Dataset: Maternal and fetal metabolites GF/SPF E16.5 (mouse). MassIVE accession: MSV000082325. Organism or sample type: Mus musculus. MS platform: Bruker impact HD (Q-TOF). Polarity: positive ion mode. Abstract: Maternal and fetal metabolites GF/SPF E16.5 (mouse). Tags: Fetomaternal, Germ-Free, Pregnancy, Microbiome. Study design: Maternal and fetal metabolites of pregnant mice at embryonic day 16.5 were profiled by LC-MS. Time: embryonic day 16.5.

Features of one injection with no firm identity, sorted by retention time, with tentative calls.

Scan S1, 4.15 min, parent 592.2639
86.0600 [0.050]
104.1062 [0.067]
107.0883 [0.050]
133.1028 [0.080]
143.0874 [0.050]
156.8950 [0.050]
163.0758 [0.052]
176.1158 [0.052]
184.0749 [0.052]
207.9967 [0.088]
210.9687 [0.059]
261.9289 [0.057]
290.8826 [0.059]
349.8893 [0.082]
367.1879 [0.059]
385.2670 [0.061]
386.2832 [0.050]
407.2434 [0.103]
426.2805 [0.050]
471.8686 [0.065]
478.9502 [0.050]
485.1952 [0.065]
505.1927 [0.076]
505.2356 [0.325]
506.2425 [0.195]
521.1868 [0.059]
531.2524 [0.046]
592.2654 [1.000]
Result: A weak lead: LPS 22:6, C28H44NO9P, [M+Na]+. Another ion of the same compound would help confirm this. Confidence 0.61.
Peak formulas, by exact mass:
  592.2654 = C28H44NNaO9P+ (precursor)
  521.1868 = C24H35NaO9P+ (C4H9N lost)
  505.1927 = C24H35NaO8P+ (C4H9NO lost)
  207.9967 = C3H8NNaO6P+
  184.0749 = C12H10NO+
  163.0758 = C10H11O2+
  104.1062 = C5H14NO+
  86.0600 = C4H8NO+

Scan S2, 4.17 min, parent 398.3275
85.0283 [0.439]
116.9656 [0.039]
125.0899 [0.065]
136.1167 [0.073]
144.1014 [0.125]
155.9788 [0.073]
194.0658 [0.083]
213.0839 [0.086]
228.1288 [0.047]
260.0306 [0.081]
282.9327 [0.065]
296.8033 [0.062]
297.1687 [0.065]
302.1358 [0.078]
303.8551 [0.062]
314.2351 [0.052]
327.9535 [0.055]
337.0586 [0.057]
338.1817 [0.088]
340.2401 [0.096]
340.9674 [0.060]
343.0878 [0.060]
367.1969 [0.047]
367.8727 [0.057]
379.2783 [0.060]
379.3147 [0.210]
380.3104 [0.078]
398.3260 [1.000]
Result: Tentative composition C23H44NO4+.

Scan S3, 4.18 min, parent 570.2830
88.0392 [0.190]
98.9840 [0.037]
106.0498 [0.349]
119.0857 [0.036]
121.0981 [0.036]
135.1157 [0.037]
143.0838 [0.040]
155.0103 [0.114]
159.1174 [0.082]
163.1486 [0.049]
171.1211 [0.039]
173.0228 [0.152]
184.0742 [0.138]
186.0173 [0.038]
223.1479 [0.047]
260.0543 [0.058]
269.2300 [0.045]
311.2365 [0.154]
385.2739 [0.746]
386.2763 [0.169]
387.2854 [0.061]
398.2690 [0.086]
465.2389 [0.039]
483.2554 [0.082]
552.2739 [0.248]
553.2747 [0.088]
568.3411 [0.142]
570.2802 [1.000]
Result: Likely the lipid LPS 22:6 (C28H44NO9P, [M+H]+). Confidence 0.88.
Peak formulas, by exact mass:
  570.2802 = C28H45NO9P+ (precursor)
  552.2739 = C28H43NO8P+ (H2O lost)
  465.2389 = C25H38O6P+
  398.2690 = C25H36NO3+
  387.2854 = C25H39O3+
  385.2739 = C25H37O3+
  311.2365 = C22H31O+
  260.0543 = C13H10NO5+
  223.1479 = C17H19+
  184.0742 = C12H10NO+
  163.1486 = C12H19+
  159.1174 = C12H15+
  155.0103 = C3H8O5P+
  135.1157 = C10H15+
  119.0857 = C9H11+
  106.0498 = C3H8NO3+
  98.9840 = H4O4P+
  88.0392 = C3H6NO2+

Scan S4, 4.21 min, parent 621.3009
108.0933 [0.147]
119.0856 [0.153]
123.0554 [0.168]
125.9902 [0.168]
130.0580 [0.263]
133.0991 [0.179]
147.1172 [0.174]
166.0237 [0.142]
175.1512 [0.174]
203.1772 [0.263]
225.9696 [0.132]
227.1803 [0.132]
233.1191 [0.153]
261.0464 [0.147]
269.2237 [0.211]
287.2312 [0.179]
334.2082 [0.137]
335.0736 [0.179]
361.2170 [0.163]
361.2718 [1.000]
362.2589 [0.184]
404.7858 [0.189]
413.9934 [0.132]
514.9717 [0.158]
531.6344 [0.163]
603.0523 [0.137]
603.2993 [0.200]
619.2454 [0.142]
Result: A weak lead: LPI 20:4, C29H49O12P, [M+H]+.

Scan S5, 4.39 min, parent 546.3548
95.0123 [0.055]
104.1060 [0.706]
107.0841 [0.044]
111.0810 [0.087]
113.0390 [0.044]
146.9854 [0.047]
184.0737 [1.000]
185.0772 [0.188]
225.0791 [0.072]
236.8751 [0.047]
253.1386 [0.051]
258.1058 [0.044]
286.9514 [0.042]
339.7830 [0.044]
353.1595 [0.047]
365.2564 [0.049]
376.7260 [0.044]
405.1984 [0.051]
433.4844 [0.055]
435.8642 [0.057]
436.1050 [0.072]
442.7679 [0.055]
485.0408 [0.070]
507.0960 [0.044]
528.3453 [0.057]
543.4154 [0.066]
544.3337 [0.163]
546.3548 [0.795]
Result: A weak lead: LPC 20:3, C28H52NO7P, [M+H]+. Confidence 0.62.
Peak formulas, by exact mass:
  546.3548 = C28H53NO7P+ (precursor)
  528.3453 = C28H51NO6P+ (H2O lost)
  184.0737 = C5H15NO4P+
  113.0390 = C9H5+
  111.0810 = C7H11O+
  107.0841 = C8H11+
  104.1060 = C5H14NO+
  95.0123 = C5H3O2+

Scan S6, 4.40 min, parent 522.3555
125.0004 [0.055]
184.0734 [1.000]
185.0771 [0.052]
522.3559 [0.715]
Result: Ion formula C26H53NO7P+; adduct and structure open. Likely class: Glycerophospholipids. This scan alone may not settle the call. Confidence 0.98.
Peak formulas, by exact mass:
  522.3559 = C26H53NO7P+ (precursor)
  184.0734 = C5H15NO4P+
  125.0004 = C2H6O4P+

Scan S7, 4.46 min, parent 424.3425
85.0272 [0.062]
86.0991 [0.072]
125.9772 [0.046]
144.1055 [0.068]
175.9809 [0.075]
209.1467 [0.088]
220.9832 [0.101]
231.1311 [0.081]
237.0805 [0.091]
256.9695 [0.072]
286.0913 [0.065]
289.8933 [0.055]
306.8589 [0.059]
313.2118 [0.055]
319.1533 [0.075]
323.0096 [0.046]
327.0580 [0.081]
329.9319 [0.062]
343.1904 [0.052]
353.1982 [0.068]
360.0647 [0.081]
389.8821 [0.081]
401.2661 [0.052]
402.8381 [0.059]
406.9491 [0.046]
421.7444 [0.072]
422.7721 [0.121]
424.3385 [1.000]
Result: Tentative composition C25H46NO4+.

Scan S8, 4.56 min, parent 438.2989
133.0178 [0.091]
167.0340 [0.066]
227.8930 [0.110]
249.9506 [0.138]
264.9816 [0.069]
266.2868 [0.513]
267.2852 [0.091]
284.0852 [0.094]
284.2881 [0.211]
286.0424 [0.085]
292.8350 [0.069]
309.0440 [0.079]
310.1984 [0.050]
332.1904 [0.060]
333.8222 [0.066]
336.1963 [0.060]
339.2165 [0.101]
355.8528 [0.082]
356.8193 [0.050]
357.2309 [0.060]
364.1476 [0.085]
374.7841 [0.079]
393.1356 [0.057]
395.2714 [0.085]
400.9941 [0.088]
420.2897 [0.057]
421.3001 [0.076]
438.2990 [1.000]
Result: Tentative composition C21H45NO6P+. This scan alone may not settle the call.

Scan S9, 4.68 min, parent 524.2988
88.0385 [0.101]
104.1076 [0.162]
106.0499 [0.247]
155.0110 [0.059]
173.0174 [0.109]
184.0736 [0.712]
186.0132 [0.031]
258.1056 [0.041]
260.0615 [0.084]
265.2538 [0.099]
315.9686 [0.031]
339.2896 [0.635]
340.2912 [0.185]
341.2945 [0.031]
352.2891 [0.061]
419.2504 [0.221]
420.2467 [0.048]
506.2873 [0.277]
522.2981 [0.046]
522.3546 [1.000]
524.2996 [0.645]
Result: Ion formula C24H47NO9P+; adduct and structure open. Confidence 1.00.
Peak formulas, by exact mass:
  506.2873 = C24H45NO8P+ (H2O lost)
  420.2467 = C20H39NO6P+
  339.2896 = C21H39O3+
  184.0736 = C5H15NO4P+
  155.0110 = C3H8O5P+
  106.0499 = C3H8NO3+
  104.1076 = C5H14NO+
  88.0385 = C3H6NO2+

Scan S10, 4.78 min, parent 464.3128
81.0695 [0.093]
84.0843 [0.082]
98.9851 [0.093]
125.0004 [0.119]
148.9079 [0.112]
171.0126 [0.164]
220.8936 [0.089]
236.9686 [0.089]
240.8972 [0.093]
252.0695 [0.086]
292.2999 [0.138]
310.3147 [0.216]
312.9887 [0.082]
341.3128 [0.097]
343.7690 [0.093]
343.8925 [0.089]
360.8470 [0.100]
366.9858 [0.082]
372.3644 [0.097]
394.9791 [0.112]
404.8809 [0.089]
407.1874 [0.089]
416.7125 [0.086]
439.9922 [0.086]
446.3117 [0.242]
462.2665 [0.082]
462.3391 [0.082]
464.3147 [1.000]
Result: Tentative composition C23H47NO6P+. This scan alone may not settle the call.

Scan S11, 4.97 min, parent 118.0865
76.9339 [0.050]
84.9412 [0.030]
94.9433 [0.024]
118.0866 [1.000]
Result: Tentative composition C5H12NO2+.

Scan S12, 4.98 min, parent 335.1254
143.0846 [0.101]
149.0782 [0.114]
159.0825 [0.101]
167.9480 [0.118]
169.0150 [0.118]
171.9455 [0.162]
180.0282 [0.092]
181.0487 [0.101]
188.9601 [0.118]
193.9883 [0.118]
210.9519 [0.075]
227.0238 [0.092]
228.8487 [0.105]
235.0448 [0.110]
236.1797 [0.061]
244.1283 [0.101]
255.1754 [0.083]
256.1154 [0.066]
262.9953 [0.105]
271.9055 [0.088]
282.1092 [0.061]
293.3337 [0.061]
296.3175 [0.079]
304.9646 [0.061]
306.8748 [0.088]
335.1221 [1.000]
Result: Ion formula C19H20NaO4+; adduct and structure open. Another ion of the same compound would help confirm this.

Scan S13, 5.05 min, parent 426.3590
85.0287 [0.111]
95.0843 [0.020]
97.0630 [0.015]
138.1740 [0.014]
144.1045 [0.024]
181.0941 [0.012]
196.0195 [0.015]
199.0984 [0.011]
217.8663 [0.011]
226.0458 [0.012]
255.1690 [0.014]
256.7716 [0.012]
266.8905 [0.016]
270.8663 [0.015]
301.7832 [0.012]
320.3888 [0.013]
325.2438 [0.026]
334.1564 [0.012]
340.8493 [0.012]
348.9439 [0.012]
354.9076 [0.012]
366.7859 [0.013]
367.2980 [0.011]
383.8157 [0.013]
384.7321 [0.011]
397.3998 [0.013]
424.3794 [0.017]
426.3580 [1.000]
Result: Tentative composition C25H48NO4+. This scan alone may not settle the call.

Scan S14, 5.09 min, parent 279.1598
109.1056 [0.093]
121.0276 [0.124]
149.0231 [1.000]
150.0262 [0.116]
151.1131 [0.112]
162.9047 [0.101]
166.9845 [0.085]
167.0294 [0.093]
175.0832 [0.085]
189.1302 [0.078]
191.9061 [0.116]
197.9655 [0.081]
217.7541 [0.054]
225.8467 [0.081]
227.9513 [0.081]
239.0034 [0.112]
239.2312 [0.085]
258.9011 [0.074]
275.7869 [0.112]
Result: Likely formula C16H22O4 ([M+H]+, ion C16H23O4+). Confidence 0.89.
Peak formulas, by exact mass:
  149.0231 = C8H5O3+
  121.0276 = C7H5O2+

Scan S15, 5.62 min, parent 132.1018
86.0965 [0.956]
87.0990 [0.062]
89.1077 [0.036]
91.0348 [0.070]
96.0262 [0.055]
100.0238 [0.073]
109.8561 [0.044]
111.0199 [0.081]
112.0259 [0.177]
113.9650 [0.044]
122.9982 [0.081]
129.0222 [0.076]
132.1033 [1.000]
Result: Precursor loses CH2O2 to 86.0965. Low-mass fragments fit 86.0965 C5H12N+. Possible markers: 86.0965 (leucine or isoleucine immonium). Tentative formulas, best first: C6H14NO2+, score 0.15. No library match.

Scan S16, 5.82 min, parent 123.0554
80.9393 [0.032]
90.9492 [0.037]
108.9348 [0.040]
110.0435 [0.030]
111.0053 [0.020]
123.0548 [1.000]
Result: Tentative composition C6H7N2O+.

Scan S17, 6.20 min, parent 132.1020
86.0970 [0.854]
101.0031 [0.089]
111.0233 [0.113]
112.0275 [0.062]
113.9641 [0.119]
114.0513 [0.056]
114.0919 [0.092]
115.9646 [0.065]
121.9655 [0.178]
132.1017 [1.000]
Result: [M+H]+ of C6H13NO2; a weak lead is Leucine, CC(C)CC(N)C(=O)O or something close to it. This scan alone may not settle the call. Confidence 0.59.
Chance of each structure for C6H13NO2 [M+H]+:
  Leucine, CC(C)CC(N)C(=O)O 59%
  Isoleucine, CCC(C)C(N)C(=O)O 5%
  none of these 36%
Peak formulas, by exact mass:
  132.1017 = C6H14NO2+ (precursor)
  114.0919 = C6H12NO+ (H2O lost)
  86.0970 = C5H12N+ (CH2O2 lost)

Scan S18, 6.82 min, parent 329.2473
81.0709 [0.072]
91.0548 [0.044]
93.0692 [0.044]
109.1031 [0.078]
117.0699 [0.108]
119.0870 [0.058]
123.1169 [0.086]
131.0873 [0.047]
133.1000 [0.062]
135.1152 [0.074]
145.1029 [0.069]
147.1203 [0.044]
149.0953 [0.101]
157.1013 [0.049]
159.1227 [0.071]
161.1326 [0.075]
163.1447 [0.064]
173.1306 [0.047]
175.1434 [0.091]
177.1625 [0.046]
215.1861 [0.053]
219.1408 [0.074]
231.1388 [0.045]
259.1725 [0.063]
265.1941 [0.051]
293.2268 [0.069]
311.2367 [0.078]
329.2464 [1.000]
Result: Ion formula C22H33O2+; adduct and structure open.

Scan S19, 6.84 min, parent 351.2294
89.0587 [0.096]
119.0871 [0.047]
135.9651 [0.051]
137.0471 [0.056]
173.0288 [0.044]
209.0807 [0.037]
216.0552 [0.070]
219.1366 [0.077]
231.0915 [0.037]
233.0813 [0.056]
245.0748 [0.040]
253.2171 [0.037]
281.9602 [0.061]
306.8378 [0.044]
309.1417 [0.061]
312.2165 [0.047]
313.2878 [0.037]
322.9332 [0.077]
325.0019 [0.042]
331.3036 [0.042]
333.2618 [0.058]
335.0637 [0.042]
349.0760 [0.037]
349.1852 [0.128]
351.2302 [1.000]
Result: Ion formula C22H32NaO2+; adduct and structure open. Another ion of the same compound would help confirm this.
